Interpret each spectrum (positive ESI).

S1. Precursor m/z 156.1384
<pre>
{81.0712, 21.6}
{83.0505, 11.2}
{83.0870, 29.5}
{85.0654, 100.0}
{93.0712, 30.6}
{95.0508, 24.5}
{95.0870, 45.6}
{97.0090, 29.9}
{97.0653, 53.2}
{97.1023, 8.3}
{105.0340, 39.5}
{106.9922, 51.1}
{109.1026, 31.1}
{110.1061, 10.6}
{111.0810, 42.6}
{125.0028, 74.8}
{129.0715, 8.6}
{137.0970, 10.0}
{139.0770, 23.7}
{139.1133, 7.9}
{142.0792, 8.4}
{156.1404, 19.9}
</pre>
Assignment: The ion is C9H18NO+. Retention time: 177 s.

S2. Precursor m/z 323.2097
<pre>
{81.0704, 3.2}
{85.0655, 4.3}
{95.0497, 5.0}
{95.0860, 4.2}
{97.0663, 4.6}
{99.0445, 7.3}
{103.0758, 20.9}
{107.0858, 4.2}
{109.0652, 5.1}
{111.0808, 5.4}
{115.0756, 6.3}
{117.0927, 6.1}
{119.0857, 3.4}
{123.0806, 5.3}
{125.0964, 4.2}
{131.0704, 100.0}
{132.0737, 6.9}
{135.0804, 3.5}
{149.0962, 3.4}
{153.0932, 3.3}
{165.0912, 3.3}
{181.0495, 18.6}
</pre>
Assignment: Low-mass fragments fit 131.0704 C6H11O3+, 123.0806 C8H11O+, 115.0756 C6H11O2+, 111.0808 C7H11O+, 109.0652 C7H9O+, 103.0758 C5H11O2+, 99.0445 C5H7O2+. Retention time: 178 s.

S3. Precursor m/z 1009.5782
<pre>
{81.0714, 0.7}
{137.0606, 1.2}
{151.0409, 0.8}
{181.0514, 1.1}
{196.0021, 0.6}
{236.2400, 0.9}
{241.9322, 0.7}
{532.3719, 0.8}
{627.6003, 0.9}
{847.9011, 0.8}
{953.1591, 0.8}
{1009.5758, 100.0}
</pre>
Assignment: Ion formula probably C44H90NaO23+. This ion alone may not settle the call. Retention time: 178 s.

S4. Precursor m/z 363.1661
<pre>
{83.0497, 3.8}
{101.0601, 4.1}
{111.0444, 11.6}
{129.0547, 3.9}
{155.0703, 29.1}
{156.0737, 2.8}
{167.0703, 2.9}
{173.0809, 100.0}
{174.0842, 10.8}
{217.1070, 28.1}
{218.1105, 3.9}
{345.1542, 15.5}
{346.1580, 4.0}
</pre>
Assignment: Tentatively O=C(O)CCCCC(=O)OCCOCCOC(=O)CCCCC(=O)O (C16H26O9, [M+H]+). Class: Carboxylic acids and derivatives. Retention time: 179 s.
Assigned peaks: 101.0601 = C5H9O2+; 111.0444 = C6H7O2+; 155.0703 = C8H11O3+; 173.0809 = C8H13O4+; 217.1070 = C10H17O5+; 345.1542 = C16H25O8+
Possible structures for C16H26O9 [M+H]+ (probability): O=C(O)CCCCC(=O)OCCOCCOC(=O)CCCCC(=O)O: 0.57; not listed: 0.43

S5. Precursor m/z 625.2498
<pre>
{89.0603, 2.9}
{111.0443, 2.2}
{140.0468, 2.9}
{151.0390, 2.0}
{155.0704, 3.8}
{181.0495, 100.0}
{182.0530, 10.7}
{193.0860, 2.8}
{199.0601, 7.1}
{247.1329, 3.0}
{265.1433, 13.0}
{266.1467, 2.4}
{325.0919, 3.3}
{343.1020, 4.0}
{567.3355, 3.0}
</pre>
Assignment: [M+H]+ of C30H40O14; a weak lead is COc1cc(C(=O)OCC2OC(OC3CC4(C)COC(C)(C3)C4(O)C=CC(C)=CC(=O)O)C(O)C(O)C2O)cc(OC)c1O or something close to it. Class: Tannins. Retention time: 179 s.
Assigned peaks: 181.0495 = C9H9O4+; 199.0601 = C9H11O5+; 265.1433 = C15H21O4+; 343.1020 = C15H19O9+
Possible structures for C30H40O14 [M+H]+ (probability): COc1cc(C(=O)OCC2OC(OC3CC4(C)COC(C)(C3)C4(O)C=CC(C)=CC(=O)O)C(O)C(O)C2O)cc(OC)c1O: 0.64; not listed: 0.36

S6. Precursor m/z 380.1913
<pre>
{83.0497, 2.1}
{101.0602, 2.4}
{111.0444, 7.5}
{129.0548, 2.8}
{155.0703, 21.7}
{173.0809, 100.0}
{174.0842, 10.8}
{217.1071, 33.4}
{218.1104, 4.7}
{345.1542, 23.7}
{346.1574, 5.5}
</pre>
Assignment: [M+NH4]+ of C16H26O9, probably O=C(O)CCCCC(=O)OCCOCCOC(=O)CCCCC(=O)O. Class: Carboxylic acids and derivatives. Retention time: 180 s.
Assigned peaks: 111.0444 = C6H7O2+; 155.0703 = C8H11O3+; 173.0809 = C8H13O4+; 217.1071 = C10H17O5+; 345.1542 = C16H25O8+
Possible structures for C16H26O9 [M+NH4]+ (probability): O=C(O)CCCCC(=O)OCCOCCOC(=O)CCCCC(=O)O: 0.78; not listed: 0.22

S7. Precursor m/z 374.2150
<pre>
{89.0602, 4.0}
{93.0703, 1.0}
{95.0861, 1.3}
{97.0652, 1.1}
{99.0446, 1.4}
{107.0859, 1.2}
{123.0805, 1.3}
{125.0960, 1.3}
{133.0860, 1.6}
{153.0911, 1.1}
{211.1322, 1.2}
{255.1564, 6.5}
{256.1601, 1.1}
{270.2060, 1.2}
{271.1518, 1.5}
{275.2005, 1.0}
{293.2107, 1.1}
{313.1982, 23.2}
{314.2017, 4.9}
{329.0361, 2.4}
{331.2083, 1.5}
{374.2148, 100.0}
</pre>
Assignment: Ranked ion formulas (unconfirmed): C16H33NNaO7+ 0.15. Low-mass fragments fit 125.0960 C8H13O+, 123.0805 C8H11O+, 107.0859 C8H11+, 99.0446 C5H7O2+, 95.0861 C7H11+, 89.0602 C4H9O2+. Retention time: 181 s.

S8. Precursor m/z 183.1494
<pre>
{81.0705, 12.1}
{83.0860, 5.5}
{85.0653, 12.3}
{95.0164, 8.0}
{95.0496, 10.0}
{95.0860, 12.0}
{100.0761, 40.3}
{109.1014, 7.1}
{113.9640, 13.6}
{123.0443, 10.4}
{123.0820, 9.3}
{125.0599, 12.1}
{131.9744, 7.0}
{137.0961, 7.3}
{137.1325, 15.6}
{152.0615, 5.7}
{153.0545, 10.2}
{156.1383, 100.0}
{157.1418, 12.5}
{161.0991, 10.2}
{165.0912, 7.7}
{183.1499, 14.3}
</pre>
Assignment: Ion C10H19N2O+, likely [M+H]+ of C10H18N2O; structure open. This scan alone may not settle the call. Retention time: 181 s.
Assigned peaks: 81.0705 = C6H9+; 83.0860 = C6H11+; 85.0653 = C5H9O+; 95.0496 = C6H7O+; 95.0860 = C7H11+; 100.0761 = C5H10NO+; 109.1014 = C8H13+; 137.0961 = C9H13O+; 156.1383 = C9H18NO+; 183.1499 = precursor

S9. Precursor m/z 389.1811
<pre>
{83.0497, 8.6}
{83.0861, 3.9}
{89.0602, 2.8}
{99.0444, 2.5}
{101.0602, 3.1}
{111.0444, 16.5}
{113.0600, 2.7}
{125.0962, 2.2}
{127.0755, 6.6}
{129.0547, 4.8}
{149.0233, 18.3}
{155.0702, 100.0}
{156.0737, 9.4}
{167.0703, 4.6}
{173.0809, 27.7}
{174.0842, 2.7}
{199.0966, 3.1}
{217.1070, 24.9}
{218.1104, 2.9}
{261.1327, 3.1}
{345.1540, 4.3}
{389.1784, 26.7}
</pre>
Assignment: Tentatively 1,4,7,14,17-pentaoxacyclotricosane-8,13,18,23-tetrone, O=C1CCCCC(=O)OCCOC(=O)CCCCC(=O)OCCOCCO1 (C18H28O9, [M+H]+). Retention time: 182 s.
Assigned peaks: 83.0497 = C5H7O+; 111.0444 = C6H7O2+; 127.0755 = C7H11O2+; 129.0547 = C6H9O3+; 149.0233 = C8H5O3+; 155.0702 = C8H11O3+; 167.0703 = C9H11O3+; 173.0809 = C8H13O4+; 217.1070 = C10H17O5+; 345.1540 = C16H25O8+; 389.1784 = precursor
Possible structures for C18H28O9 [M+H]+ (probability): 1,4,7,14,17-pentaoxacyclotricosane-8,13,18,23-tetrone, O=C1CCCCC(=O)OCCOC(=O)CCCCC(=O)OCCOCCO1: 0.52; not listed: 0.48

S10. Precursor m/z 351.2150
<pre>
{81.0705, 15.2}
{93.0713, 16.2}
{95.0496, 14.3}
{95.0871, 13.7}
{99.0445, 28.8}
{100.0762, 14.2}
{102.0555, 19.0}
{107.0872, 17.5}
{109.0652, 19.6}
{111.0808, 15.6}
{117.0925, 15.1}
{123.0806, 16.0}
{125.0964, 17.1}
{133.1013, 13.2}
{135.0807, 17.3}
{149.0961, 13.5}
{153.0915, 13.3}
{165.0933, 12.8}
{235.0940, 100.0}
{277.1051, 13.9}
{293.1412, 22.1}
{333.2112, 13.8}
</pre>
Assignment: Low-mass fragments fit 153.0915 C9H13O2+, 149.0961 C10H13O+, 135.0807 C9H11O+, 125.0964 C8H13O+, 123.0806 C8H11O+, 111.0808 C7H11O+, 109.0652 C7H9O+, 102.0555 C4H8NO2+, 100.0762 C5H10NO+, 99.0445 C5H7O2+, 95.0496 C6H7O+, 81.0705 C6H9+. Retention time: 185 s.

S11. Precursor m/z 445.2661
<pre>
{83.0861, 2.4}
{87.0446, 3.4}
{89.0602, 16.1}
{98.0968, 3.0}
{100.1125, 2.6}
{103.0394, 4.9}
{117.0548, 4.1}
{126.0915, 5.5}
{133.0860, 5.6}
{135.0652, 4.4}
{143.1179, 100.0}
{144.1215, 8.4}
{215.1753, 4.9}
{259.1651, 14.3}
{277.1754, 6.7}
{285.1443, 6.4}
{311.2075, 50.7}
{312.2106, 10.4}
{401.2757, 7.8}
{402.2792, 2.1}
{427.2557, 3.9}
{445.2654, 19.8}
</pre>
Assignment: Ranked ion formulas (unconfirmed): C20H37N4O7+ 0.39. Low-mass fragments fit 143.1179 C7H15N2O+, 126.0915 C7H12NO+, 89.0602 C4H9O2+. Retention time: 185 s.

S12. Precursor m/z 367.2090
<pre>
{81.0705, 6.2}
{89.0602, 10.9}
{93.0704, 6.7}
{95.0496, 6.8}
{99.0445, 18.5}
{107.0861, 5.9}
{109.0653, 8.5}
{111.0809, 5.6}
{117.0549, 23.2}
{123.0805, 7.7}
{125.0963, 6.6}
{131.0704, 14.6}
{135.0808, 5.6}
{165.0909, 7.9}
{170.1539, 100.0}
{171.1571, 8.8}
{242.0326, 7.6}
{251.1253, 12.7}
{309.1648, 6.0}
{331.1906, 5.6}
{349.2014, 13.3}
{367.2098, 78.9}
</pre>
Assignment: Ion formula probably C18H32NaO6+. This scan alone may not settle the call. Retention time: 185 s.

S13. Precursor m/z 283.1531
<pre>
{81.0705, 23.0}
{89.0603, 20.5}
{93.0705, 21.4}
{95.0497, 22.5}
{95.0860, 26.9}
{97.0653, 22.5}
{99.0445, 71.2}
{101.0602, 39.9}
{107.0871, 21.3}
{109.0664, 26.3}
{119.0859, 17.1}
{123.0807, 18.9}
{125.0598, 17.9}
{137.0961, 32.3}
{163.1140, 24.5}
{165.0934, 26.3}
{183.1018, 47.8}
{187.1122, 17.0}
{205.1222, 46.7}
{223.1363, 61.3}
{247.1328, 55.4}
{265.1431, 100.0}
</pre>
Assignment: Precursor loses H2O to 265.1431, 2 H2O to 247.1328, C6H10O4 to 137.0961. Low-mass fragments fit 137.0961 C9H13O+, 125.0598 C7H9O2+, 123.0807 C8H11O+, 119.0859 C9H11+, 101.0602 C5H9O2+, 99.0445 C5H7O2+, 97.0653 C6H9O+, 95.0860 C7H11+, 95.0497 C6H7O+, 93.0705 C7H9+, 89.0603 C4H9O2+, 81.0705 C6H9+. Retention time: 186 s.

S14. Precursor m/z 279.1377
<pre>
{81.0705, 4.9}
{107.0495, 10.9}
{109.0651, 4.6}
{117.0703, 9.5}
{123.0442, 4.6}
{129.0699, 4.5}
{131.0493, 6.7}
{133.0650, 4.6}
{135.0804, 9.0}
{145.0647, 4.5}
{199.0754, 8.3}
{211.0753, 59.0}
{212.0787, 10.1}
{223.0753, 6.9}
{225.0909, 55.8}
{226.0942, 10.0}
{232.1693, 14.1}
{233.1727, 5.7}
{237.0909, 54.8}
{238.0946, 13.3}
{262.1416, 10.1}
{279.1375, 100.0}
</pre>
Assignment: [M+H]+ of C19H18O2; a weak lead is Oc1ccc2cc1Oc1ccc(cc1)CCC=CC=CC2 or something close to it. Retention time: 187 s.
Assigned peaks: 81.0705 = C6H9+; 107.0495 = C7H7O+; 109.0651 = C7H9O+; 117.0703 = C9H9+; 123.0442 = C7H7O2+; 129.0699 = C10H9+; 131.0493 = C9H7O+; 133.0650 = C9H9O+; 135.0804 = C9H11O+; 145.0647 = C10H9O+; 199.0754 = C13H11O2+; 211.0753 = C14H11O2+; 223.0753 = C15H11O2+; 225.0909 = C15H13O2+; 237.0909 = C16H13O2+; 279.1375 = precursor
Possible structures for C19H18O2 [M+H]+ (probability): Oc1ccc2cc1Oc1ccc(cc1)CCC=CC=CC2: 0.41; Oc1ccc2cc1-c1cc(ccc1O)CCC=CC=CC2: 0.03; not listed: 0.56

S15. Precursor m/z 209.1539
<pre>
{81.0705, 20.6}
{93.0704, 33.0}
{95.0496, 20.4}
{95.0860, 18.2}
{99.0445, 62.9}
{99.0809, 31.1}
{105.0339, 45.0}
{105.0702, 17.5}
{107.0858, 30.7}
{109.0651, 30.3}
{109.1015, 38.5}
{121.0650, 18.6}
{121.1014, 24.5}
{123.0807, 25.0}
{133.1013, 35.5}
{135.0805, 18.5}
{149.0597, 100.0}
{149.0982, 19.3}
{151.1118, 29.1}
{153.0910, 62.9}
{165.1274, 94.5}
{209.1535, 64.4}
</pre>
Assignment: Ion C13H21O2+, likely [M+H]+ of C13H20O2; structure open. Retention time: 188 s.
Assigned peaks: 81.0705 = C6H9+; 93.0704 = C7H9+; 95.0496 = C6H7O+; 95.0860 = C7H11+; 99.0445 = C5H7O2+; 99.0809 = C6H11O+; 105.0339 = C7H5O+; 105.0702 = C8H9+; 107.0858 = C8H11+; 109.0651 = C7H9O+; 109.1015 = C8H13+; 121.0650 = C8H9O+; 121.1014 = C9H13+; 123.0807 = C8H11O+; 135.0805 = C9H11O+; 151.1118 = C10H15O+; 153.0910 = C9H13O2+; 165.1274 = C11H17O+; 209.1535 = precursor

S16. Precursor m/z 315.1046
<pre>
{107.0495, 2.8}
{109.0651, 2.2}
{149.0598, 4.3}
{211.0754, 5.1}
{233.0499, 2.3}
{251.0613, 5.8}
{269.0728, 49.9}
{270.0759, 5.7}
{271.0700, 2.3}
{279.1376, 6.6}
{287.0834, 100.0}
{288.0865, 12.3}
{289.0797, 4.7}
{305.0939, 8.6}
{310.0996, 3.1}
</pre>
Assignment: Reads as metal adduct ion. Retention time: 189 s.

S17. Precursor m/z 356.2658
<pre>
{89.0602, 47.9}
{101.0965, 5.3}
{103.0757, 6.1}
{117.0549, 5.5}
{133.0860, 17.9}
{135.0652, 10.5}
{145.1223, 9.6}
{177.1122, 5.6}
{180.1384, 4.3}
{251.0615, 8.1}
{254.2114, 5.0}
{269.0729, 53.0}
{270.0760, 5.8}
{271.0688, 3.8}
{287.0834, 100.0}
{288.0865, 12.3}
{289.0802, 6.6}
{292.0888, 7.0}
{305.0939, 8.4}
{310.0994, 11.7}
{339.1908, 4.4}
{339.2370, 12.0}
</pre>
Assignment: Ion formula probably C16H38NO7+. Some main peaks are unassigned, so the spectrum may be mixed. Retention time: 189 s.

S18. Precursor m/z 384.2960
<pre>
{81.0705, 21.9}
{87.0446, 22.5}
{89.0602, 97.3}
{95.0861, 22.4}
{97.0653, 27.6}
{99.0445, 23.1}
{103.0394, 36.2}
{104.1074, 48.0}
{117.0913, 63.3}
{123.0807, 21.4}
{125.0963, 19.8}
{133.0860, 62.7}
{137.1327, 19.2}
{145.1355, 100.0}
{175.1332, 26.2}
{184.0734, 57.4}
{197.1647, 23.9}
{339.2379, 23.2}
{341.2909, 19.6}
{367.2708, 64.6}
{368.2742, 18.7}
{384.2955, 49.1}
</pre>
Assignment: Precursor loses NH3 to 367.2708, HNCO to 341.2909. Low-mass fragments fit 137.1327 C10H17+, 125.0963 C8H13O+, 123.0807 C8H11O+, 117.0913 C6H13O2+, 104.1074 C5H14NO+, 103.0394 C4H7O3+, 99.0445 C5H7O2+, 97.0653 C6H9O+, 95.0861 C7H11+, 89.0602 C4H9O2+, 87.0446 C4H7O2+, 81.0705 C6H9+. Retention time: 190 s.

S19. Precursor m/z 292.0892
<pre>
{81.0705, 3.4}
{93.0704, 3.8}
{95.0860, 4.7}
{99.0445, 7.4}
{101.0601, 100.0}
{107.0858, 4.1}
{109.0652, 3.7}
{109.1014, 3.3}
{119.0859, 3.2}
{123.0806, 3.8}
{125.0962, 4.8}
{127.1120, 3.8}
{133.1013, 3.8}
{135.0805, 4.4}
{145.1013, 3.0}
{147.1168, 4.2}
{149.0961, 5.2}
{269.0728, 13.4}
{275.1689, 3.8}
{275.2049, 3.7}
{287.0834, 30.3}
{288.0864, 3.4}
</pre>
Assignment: Low-mass fragments fit 101.0601 C5H9O2+, 99.0445 C5H7O2+. Retention time: 190 s.

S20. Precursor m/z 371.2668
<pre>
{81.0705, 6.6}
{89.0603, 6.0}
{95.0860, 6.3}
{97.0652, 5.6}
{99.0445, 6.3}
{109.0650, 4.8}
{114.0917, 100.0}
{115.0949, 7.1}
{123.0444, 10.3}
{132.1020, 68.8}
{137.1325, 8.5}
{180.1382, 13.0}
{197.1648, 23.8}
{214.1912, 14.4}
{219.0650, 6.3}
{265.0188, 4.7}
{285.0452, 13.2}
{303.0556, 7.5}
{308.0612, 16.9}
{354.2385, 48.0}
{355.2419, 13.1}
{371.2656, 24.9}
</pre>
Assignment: Ion C18H35N4O4+, likely [M+H]+ of C18H34N4O4; structure open. Retention time: 191 s.
Assigned peaks: 81.0705 = C6H9+; 95.0860 = C7H11+; 97.0652 = C6H9O+; 99.0445 = C5H7O2+; 109.0650 = C7H9O+; 114.0917 = C6H12NO+; 123.0444 = C7H7O2+; 132.1020 = C6H14NO2+; 137.1325 = C10H17+; 180.1382 = C11H18NO+; 197.1648 = C11H21N2O+; 214.1912 = C11H24N3O+; 354.2385 = C18H32N3O4+; 371.2656 = precursor

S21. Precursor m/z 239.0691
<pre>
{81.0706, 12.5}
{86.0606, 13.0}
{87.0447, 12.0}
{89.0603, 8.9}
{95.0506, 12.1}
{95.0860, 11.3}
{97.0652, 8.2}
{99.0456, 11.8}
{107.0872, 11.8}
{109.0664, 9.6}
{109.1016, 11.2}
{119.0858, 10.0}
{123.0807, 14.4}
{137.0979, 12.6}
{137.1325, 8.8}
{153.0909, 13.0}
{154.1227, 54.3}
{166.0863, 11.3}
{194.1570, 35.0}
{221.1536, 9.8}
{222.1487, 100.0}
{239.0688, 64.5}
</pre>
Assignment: Low-mass fragments fit 119.0858 C9H11+, 97.0652 C6H9O+, 95.0860 C7H11+, 89.0603 C4H9O2+, 87.0447 C4H7O2+, 86.0606 C4H8NO+, 81.0706 C6H9+. Retention time: 191 s.

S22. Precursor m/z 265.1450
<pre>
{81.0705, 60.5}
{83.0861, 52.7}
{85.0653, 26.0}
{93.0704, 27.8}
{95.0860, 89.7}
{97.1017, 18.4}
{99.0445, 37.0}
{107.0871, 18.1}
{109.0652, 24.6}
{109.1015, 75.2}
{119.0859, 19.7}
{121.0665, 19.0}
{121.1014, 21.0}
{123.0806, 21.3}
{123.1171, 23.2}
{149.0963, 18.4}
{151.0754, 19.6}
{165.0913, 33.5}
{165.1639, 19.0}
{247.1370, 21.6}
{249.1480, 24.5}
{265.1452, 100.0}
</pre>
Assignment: Ion formula probably C15H21O4+. Retention time: 191 s.
Assigned peaks: 81.0705 = C6H9+; 83.0861 = C6H11+; 85.0653 = C5H9O+; 93.0704 = C7H9+; 95.0860 = C7H11+; 97.1017 = C7H13+; 99.0445 = C5H7O2+; 109.0652 = C7H9O+; 109.1015 = C8H13+; 119.0859 = C9H11+; 121.1014 = C9H13+; 123.0806 = C8H11O+; 123.1171 = C9H15+; 149.0963 = C10H13O+; 151.0754 = C9H11O2+; 165.0913 = C10H13O2+; 165.1639 = C12H21+; 265.1452 = precursor

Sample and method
Listed for the study as a whole: Homo sapiens, environmental samples
Mass spectrometer: Orbitrap (Q-Exactive)
Study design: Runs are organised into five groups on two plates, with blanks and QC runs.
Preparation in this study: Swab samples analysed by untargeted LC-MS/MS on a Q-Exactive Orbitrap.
Material: swab
MassIVE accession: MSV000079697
